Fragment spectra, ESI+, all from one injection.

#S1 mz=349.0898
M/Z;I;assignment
41.0366;39;
42.0327;36;
43.0169;78;C2H3O+
45.0323;50;C2H5O+
69.0330;100;C4H5O+
69.0822;11;
72.0810;13;
80.0236;25;
81.0328;43;C5H5O+
86.0582;32;
97.0637;28;C6H9O+
109.0997;10;C8H13+
202.0874;74;
225.0762;11;C11H13O5+
253.1010;11;
256.1427;54;
267.0762;30;
341.1238;29;
Annotation: Likely formula C15H18O8 ([M+Na]+, ion C15H18NaO8+). This scan alone may not settle the call. Estimated probability 0.82. Retention time: 77 s.
Structure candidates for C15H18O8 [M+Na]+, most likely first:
O=C(O)C=Cc1ccc(OC2OC(CO)C(O)C(O)C2O)cc1: 0.12
O=C(C=C(O)c1ccccc1)OC1OC(CO)C(O)C(O)C1O: 0.06
O=CC=Cc1ccc(O)c(OC2OC(CO)C(O)C(O)C2O)c1: 0.03
none of these: 0.79

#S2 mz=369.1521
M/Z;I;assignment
85.0301;3;
99.0424;3;
117.0321;2;C8H5O+
119.0841;3;C9H11+
133.0649;19;C9H9O+
141.1258;2;C9H17O+
145.0272;9;C9H5O2+
156.0924;2;
165.1288;2;
177.0546;43;C10H9O3+
189.0653;2;
189.1265;4;C13H17O+
191.1434;12;C13H19O+
193.0876;2;
207.1008;4;C12H15O3+
207.1373;9;C13H19O2+
216.9819;2;
369.1529;100;C18H25O8+ precursor
Annotation: Best ion formula, uncertain: C18H25O8+. This scan alone may not settle the call. Estimated probability 0.64. Retention time: 81 s.

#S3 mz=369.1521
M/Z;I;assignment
43.0185;18;C2H3O+
57.0687;14;C4H9+
69.0329;23;C4H5O+
79.0541;30;C6H7+
85.0273;26;C4H5O2+
89.0364;17;
91.0529;23;C7H7+
105.0710;32;
107.0846;22;C8H11+
117.0329;70;C8H5O+
117.0689;14;C9H9+
121.0657;22;
133.0649;58;C9H9O+
145.0275;100;C9H5O2+
149.0581;32;C9H9O2+
158.1077;15;C12H14+•
163.1116;17;C11H15O+
177.0542;30;C10H9O3+
Annotation: Best ion formula, uncertain: C18H25O8+. This scan alone may not settle the call. Estimated probability 0.66. Retention time: 81 s.

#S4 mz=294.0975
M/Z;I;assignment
44.0488;3;
65.0371;6;
77.0382;3;
91.0539;100;C7H7+
98.9733;3;
103.0550;4;C8H7+
119.0490;91;C8H7O+
120.0516;4;
142.0522;2;
147.0433;33;C9H7O2+
158.0958;2;
160.0763;2;
166.1225;3;
176.0914;2;
210.8720;3;
Annotation: Best ion formula, uncertain: C14H16NO6+. Estimated probability 0.88. Retention time: 82 s.

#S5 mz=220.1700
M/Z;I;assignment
45.0329;17;C2H5O+
91.0544;5;C7H7+
117.0574;8;
118.0650;100;C8H8N+
120.0805;2;
130.0654;13;
131.0724;7;
132.0803;29;C9H10N+ loss of C5H12O
133.0886;2;
144.0807;6;
146.0962;22;C10H12N+ loss of C4H10O
160.1115;4;
162.0909;11;C10H12NO+ loss of C4H10
174.0908;2;
176.1063;7;C11H14NO+ loss of C3H8
176.1433;8;C12H18N+ loss of C2H4O
190.1229;3;
Annotation: Likely formula C14H21NO ([M+H]+, ion C14H22NO+). Estimated probability 0.75. Retention time: 84 s.

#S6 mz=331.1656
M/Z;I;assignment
151.0987;8;
158.0822;7;
182.0830;7;
195.0918;24;C13H11N2+
196.0998;16;C13H12N2+•
209.1062;66;C14H13N2+
210.1162;12;
221.1054;17;C15H13N2+
223.0859;23;
223.1235;24;C15H15N2+
224.0924;20;C11H14NO4+
237.1025;100;C15H13N2O+ loss of C3H10O3
238.1123;10;
251.0805;14;C15H11N2O2+ loss of C3H12O2
251.1164;45;C16H15N2O+ loss of C2H8O3
253.0986;7;
253.1339;42;C16H17N2O+ loss of C2H6O3
255.1122;12;C15H15N2O2+ loss of C3H8O2
Annotation: Best ion formula, uncertain: C18H23N2O4+. Estimated probability 0.57. Retention time: 84 s.
Structure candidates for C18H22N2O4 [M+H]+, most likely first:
Cc1cc(C)cc(Nc2c(NCC(O)CO)cccc2C(=O)O)c1: 0.20
none of these: 0.80

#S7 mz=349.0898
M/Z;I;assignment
40.9605;2;
81.0685;2;C6H9+
93.0695;3;C7H9+
107.0857;4;C8H11+
169.1223;4;
173.0940;2;C10H14NaO+
185.0423;28;C6H10NaO5+
187.0361;12;C9H8NaO3+
187.1166;2;
209.0923;2;C13H14NaO+
259.1408;3;
260.0808;3;
277.2155;1;
316.1409;2;
317.1435;1;
317.1728;2;
331.1848;2;
349.0896;100;C15H18NaO8+ precursor
Annotation: Tentatively Coumaroyl Hexoside, O=C(C=Cc1ccc(O)cc1)OC1OC(CO)C(O)C(O)C1O or a related isomer (C15H18O8, [M+Na]+). Estimated probability 0.56. Retention time: 84 s.
Structure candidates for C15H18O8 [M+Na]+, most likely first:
Coumaroyl Hexoside, O=C(C=Cc1ccc(O)cc1)OC1OC(CO)C(O)C(O)C1O: 0.14
O=C(O)C=Cc1ccc(OC2OC(CO)C(O)C(O)C2O)cc1: 0.04
O=C(C=C(O)c1ccccc1)OC1OC(CO)C(O)C(O)C1O: 0.04
none of these: 0.78

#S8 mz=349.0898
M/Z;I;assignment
69.0697;20;C5H9+
73.0285;15;C3H5O2+
85.0283;33;C4H5O2+
107.0847;21;C8H11+
123.0067;34;
131.0860;19;C10H11+
135.1176;16;
154.0861;16;
169.0105;17;C5H6NaO5+
169.0495;19;C8H9O4+
176.1214;19;
185.0429;100;C8H9O5+
187.0370;62;C9H8NaO3+
187.1184;14;
199.0376;13;C12H7O3+
217.0937;13;
218.0816;13;
349.0910;48;C15H18NaO8+ precursor
Annotation: Tentatively O=C(O)C=Cc1ccccc1OC1OC(CO)C(O)C(O)C1O or a related isomer (C15H18O8, [M+Na]+). Estimated probability 0.56. Retention time: 85 s.
Structure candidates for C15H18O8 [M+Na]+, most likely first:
O=C(O)C=Cc1ccccc1OC1OC(CO)C(O)C(O)C1O: 0.07
O=C(O)C=Cc1ccc(OC2OC(CO)C(O)C(O)C2O)cc1: 0.05
O=C(C=C(O)c1ccccc1)OC1OC(CO)C(O)C(O)C1O: 0.05
Coumaroyl Hexoside, O=C(C=Cc1ccc(O)cc1)OC1OC(CO)C(O)C(O)C1O: 0.04
none of these: 0.79

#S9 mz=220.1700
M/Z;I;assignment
45.0331;19;C2H5O+
91.0540;11;C7H7+
117.0578;7;
118.0655;100;C8H8N+
118.1189;4;
119.0692;3;
130.0653;12;
131.0732;6;
132.0806;32;C9H10N+ loss of C5H12O
133.0884;3;
134.0961;3;
144.0810;4;
146.0962;25;C10H12N+ loss of C4H10O
160.1116;8;C11H14N+ loss of C3H8O
162.0914;11;C10H12NO+ loss of C4H10
176.1080;4;
176.1431;5;C12H18N+ loss of C2H4O
190.1230;4;C12H16NO+ loss of C2H6
Annotation: Likely formula C14H21NO ([M+H]+, ion C14H22NO+). Estimated probability 0.75. Retention time: 85 s.

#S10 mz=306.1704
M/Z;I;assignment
43.0170;8;C2H3O+
57.0330;19;C3H5O+
71.0127;19;C3H3O2+
85.0284;79;C4H5O2+
91.0537;6;C7H7+
92.0489;9;C6H6N+
117.0570;6;
118.0649;100;C8H8N+
119.0700;8;
132.0796;37;C9H10N+
133.0877;8;
134.0967;7;C9H12N+
144.0802;5;C10H10N+
146.0969;34;C10H12N+
162.0912;14;C10H12NO+
176.1431;91;C12H18N+
177.1461;6;
202.1592;7;C14H20N+
Annotation: Best ion formula, uncertain: C17H24NO4+. Estimated probability 0.56. Retention time: 88 s.

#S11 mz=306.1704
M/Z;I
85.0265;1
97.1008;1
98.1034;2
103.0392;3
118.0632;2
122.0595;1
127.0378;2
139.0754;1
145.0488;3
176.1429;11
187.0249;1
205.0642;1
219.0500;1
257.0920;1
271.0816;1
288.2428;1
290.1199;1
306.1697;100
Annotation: Formula candidates: C17H24NO4+ (51% of fragment height). Under C17H24NO4+: assigned ions: 176.1429 C12H18N+, 145.0488 C6H9O4+, 139.0754 C8H11O2+, 127.0378 C6H7O3+, 122.0595 C7H8NO+, 103.0392 C4H7O3+, 97.1008 C7H13+. Retention time: 89 s.

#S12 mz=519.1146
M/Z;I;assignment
43.0167;2;
95.0474;1;
97.0277;3;C5H5O2+
103.0955;1;
121.0277;2;
153.0177;2;
271.0604;63;C15H11O5+
271.1427;2;
272.0640;4;
309.1064;1;
321.2070;2;
332.1218;2;
339.2468;2;
433.1124;12;C21H21O10+ loss of C3H2O3
475.1243;3;C23H23O11+ loss of CO2
483.2577;1;
501.0939;2;
519.1133;100;C24H23O13+ precursor
Annotation: [M+H]+ of C24H22O13; probably O=C(O)CC(=O)OCC1OC(Oc2cc(O)c3c(=O)cc(-c4ccc(O)cc4)oc3c2)C(O)C(O)C1O or a near isomer. Estimated probability 0.72. Retention time: 92 s.

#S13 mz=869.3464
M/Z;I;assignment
138.0905;3;
510.1874;4;
657.2560;4;
675.2663;37;
676.2702;4;
707.2933;100;
707.4240;3;
708.2939;6;
837.3192;5;C41H49N4O15+ loss of CH4O
869.3436;18;C42H53N4O16+ precursor
Annotation: Likely formula C42H52N4O16 ([M+H]+, ion C42H53N4O16+). Class: Tetrapyrroles and derivatives. Estimated probability 0.88. Retention time: 92 s.

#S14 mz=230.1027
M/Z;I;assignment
47.0487;6;C2H7O+
56.0492;3;
75.0431;27;C3H7O2+
106.0642;6;C7H8N+
118.0638;3;
129.1002;3;
138.0905;5;C8H12NO+ loss of C2H4O4
154.0858;100;C8H12NO2+ loss of C2H4O3
154.1485;3;
155.0896;4;
165.0758;4;C6H13O5+ loss of C4H3N
169.0323;3;
171.0967;3;
184.1190;6;
196.0951;3;
197.1037;27;
213.0987;3;
230.1018;13;C10H16NO5+ precursor
Annotation: Best ion formula, uncertain: C10H16NO5+. Estimated probability 0.57. Retention time: 94 s.

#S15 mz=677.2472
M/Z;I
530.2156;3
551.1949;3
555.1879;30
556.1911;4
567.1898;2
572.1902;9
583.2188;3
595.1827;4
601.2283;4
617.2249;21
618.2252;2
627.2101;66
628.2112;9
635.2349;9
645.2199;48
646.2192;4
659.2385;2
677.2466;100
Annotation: Precursor loses CH4O to 645.2199, C2H2O to 635.2349, C2H4O2 to 617.2249. Formula candidates: C39H37N2O9+ (100% of fragment height). Retention time: 95 s.

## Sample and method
Species: Thapsia garganica
Preparation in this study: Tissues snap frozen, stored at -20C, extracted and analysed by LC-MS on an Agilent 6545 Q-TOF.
Study: Thapsia Chemical Defense
MassIVE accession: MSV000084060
